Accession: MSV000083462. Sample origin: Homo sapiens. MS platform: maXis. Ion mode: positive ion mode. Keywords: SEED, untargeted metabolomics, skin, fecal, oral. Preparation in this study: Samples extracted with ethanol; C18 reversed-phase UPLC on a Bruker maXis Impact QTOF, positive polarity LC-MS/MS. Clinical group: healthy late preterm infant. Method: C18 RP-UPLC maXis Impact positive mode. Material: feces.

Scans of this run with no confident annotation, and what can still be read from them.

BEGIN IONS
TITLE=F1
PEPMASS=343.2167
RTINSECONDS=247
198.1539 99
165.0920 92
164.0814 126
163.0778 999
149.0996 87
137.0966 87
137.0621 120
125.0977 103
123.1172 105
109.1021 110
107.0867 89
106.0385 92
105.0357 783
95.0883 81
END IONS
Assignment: By mass alone: 123.1172 C9H15+, 109.1021 C8H13+, 107.0867 C8H11+.

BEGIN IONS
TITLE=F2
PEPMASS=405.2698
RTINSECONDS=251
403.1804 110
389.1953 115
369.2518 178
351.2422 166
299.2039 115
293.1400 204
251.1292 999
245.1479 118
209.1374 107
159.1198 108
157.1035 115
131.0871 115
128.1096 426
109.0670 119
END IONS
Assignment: Unknown.

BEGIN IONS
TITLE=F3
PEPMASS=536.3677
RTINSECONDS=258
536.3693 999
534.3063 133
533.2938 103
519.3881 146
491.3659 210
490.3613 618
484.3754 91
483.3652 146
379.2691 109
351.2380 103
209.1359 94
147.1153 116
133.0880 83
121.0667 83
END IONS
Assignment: Neutral losses: CH2O2 to 490.3613.
